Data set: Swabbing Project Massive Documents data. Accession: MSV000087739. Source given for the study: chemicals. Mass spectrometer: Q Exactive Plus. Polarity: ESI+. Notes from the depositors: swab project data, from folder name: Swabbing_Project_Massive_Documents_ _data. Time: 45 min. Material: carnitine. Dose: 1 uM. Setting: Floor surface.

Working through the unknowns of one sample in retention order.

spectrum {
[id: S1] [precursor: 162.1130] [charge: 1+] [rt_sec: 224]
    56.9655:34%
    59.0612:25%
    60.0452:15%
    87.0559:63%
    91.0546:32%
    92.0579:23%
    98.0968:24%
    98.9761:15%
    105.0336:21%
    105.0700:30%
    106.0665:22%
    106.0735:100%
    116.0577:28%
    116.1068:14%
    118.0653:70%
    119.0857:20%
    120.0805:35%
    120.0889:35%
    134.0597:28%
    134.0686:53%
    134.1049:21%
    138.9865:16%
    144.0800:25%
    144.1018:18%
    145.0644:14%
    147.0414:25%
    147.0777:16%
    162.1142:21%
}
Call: The ion is C7H16NO3+. A better scan would help confirm this.

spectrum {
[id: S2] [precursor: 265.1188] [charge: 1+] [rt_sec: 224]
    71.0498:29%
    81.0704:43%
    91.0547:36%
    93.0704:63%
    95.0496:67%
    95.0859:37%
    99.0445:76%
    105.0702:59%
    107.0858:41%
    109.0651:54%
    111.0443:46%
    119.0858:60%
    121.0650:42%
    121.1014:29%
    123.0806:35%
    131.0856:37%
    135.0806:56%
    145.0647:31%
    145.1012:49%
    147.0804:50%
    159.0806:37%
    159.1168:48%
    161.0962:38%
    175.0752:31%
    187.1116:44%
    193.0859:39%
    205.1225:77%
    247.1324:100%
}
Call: The ion is C13H17N2O4+. Class: Carboxylic acids and derivatives. A better scan would help confirm this. (p = 0.98).
Peak formulas, by exact mass: 193.0859 = C11H13O3+ (loss of C2H4N2O) | 175.0752 = C11H11O2+ (loss of C2H6N2O2) | 161.0962 = C11H13O+ | 159.1168 = C12H15+ | 159.0806 = C11H11O+ | 147.0804 = C10H11O+ | 145.1012 = C11H13+ | 145.0647 = C10H9O+ | 135.0806 = C9H11O+ | 131.0856 = C10H11+ | 123.0806 = C8H11O+ | 121.1014 = C9H13+ | 121.0650 = C8H9O+ | 119.0858 = C9H11+ | 111.0443 = C6H7O2+ | 109.0651 = C7H9O+ | 107.0858 = C8H11+ | 105.0702 = C8H9+ | 99.0445 = C5H7O2+ | 95.0859 = C7H11+ | 95.0496 = C6H7O+ | 93.0704 = C7H9+ | 91.0547 = C7H7+ | 81.0704 = C6H9+ | 71.0498 = C4H7O+

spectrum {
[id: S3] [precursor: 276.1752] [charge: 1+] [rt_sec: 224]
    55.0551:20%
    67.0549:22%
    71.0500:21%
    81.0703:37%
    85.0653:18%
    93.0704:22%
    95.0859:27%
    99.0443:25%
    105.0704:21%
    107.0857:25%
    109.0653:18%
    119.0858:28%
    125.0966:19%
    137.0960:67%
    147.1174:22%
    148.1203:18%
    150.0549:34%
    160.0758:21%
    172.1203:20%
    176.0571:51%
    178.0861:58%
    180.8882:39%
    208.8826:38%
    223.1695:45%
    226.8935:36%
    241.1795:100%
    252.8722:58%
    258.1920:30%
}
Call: Tentative composition C20H22N+. This spectrum alone may not be enough to confirm it. Much of the strong signal is not assigned to this ion.
